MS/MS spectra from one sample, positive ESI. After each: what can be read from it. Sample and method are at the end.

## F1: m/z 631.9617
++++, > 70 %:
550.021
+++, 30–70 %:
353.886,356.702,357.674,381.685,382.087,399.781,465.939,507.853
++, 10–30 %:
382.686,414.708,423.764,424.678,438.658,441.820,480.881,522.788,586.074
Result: Likely inorganic or metal-containing ion. Eluted at 52.7 min.

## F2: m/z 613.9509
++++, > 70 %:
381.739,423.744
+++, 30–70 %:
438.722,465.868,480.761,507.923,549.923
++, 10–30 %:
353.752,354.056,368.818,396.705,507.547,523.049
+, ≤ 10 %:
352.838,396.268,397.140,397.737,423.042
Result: Likely inorganic or metal-containing ion. Eluted at 52.7 min.

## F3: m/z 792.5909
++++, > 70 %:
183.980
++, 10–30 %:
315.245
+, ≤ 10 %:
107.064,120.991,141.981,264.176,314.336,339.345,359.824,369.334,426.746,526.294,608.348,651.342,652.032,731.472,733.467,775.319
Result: Tentative composition C46H83NO7P+. Eluted at 52.7 min.

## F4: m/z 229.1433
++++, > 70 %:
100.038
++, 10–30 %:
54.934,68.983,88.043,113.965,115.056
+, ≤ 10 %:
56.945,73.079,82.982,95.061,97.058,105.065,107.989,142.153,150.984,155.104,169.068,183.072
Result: Tentative composition C12H21O4+. This ion alone may not settle the call. Some main peaks are unassigned, so the spectrum may be mixed. Eluted at 52.7 min.

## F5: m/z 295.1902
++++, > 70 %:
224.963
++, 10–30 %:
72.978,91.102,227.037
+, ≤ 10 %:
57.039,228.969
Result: Likely siloxane background ion. This scan alone may not settle the call. Eluted at 52.7 min.

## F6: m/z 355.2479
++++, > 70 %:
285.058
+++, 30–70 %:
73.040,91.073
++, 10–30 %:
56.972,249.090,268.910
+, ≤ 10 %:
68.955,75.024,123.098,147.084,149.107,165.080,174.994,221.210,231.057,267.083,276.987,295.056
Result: Likely siloxane background ion. This scan alone may not settle the call. Eluted at 52.7 min.

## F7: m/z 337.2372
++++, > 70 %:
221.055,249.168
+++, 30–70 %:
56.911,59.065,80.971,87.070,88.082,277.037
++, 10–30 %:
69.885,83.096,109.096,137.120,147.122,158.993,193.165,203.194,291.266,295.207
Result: Tentative composition C20H33O4+. Some main peaks are unassigned, so the spectrum may be mixed. Eluted at 52.7 min.

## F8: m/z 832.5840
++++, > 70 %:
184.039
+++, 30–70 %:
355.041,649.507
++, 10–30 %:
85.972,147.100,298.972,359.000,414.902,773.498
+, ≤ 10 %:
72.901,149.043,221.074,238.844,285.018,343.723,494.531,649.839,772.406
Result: Probably PC 38:4, C46H84NO8P, as [M+Na]+. This ion alone may not settle the call. Eluted at 52.7 min.
Fragment ions: 184.039 C11H6NO2+

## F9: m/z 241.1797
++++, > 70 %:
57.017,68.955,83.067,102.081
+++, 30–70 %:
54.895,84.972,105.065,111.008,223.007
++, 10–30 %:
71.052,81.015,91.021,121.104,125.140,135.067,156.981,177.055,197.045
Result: Tentative composition C14H25O3+. This ion alone may not settle the call. Some main peaks are unassigned, so the spectrum may be mixed. Eluted at 52.7 min.

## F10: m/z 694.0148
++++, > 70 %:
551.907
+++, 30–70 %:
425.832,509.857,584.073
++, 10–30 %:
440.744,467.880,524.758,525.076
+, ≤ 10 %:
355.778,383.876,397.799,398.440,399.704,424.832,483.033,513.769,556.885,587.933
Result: Likely inorganic or metal-containing ion. Eluted at 52.8 min.

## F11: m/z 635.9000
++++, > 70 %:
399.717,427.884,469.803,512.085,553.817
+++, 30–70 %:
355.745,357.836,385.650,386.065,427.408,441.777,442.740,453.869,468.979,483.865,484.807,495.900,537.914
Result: Likely inorganic or metal-containing ion. Eluted at 52.8 min.

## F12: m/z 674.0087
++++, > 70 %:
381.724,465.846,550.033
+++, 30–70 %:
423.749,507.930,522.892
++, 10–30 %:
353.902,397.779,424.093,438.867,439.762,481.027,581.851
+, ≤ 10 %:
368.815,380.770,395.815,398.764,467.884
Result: Likely inorganic or metal-containing ion. Eluted at 52.8 min.

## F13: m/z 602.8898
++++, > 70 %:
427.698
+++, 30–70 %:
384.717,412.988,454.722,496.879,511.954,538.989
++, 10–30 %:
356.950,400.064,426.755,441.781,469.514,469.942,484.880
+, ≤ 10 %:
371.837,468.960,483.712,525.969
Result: Likely inorganic or metal-containing ion. Eluted at 52.8 min.

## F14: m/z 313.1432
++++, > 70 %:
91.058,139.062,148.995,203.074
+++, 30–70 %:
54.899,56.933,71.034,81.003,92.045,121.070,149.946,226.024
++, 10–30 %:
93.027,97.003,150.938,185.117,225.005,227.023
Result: No formula scored well. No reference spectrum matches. Eluted at 52.8 min.

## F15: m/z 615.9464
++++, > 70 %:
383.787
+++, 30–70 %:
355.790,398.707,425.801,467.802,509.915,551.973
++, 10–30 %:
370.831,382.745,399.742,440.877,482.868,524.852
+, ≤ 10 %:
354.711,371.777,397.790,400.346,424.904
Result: Likely inorganic or metal-containing ion. Eluted at 52.8 min.

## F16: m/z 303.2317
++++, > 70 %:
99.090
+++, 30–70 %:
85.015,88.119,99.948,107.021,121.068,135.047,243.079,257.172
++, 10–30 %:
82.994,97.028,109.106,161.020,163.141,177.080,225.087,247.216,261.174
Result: Tentative composition C20H31O2+. Some main peaks are unassigned, so the spectrum may be mixed. Eluted at 52.8 min.

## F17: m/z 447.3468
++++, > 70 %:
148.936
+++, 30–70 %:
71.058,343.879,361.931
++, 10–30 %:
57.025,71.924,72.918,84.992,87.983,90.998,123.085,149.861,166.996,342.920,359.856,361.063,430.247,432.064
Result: Tentative composition C28H47O4+. Some main peaks are unassigned, so the spectrum may be mixed. Eluted at 52.8 min.

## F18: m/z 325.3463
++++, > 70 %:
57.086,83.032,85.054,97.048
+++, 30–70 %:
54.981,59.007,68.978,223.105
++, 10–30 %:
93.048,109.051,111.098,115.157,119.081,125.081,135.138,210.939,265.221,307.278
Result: No formula scored well. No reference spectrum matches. Eluted at 52.8 min.

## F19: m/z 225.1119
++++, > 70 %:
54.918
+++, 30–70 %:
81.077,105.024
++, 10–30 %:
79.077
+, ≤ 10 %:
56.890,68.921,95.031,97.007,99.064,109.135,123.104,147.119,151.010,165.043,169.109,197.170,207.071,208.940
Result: The ion is C12H17O4+. This scan alone may not settle the call. Some main peaks are unassigned, so the spectrum may be mixed. Eluted at 52.8 min.

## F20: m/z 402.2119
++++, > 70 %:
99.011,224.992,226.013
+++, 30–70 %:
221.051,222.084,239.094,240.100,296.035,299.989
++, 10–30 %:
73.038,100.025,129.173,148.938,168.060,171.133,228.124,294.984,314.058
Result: Likely siloxane background ion. This scan alone may not settle the call. Eluted at 52.8 min.

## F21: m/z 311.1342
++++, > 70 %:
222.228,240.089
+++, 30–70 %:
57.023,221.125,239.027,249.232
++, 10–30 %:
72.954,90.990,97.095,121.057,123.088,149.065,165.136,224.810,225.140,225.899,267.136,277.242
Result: Likely siloxane background ion. This scan alone may not settle the call. Eluted at 52.8 min.

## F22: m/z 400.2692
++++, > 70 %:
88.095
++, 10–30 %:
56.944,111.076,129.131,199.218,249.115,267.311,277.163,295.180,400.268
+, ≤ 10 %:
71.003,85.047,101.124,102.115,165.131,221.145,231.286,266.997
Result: Tentative composition C21H38NO6+. Some main peaks are unassigned, so the spectrum may be mixed. Eluted at 52.8 min.

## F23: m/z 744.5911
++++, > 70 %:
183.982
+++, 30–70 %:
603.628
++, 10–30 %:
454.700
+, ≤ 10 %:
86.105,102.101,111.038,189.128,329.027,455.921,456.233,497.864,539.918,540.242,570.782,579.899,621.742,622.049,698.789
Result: Tentative composition C42H83NO7P+. This scan alone may not settle the call. Some main peaks are unassigned, so the spectrum may be mixed. Eluted at 52.8 min.

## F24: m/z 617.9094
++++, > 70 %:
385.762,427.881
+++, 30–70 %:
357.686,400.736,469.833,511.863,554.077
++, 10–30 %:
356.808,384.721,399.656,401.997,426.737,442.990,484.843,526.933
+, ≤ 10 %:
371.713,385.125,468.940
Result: Likely inorganic or metal-containing ion. Eluted at 52.8 min.

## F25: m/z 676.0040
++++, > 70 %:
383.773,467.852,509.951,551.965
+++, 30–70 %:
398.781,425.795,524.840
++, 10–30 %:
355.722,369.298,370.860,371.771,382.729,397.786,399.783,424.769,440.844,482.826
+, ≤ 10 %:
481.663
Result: Likely inorganic or metal-containing ion. Eluted at 52.8 min.

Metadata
Source: Homo sapiens
MS platform: Orbitrap Eclipse
Study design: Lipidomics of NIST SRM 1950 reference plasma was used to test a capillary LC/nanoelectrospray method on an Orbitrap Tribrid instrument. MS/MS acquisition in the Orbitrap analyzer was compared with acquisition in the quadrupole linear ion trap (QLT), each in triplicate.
Sample: material: plasma (NIST SRM 1950 reference material); method: MS/MS in quadrupole linear ion trap
Study: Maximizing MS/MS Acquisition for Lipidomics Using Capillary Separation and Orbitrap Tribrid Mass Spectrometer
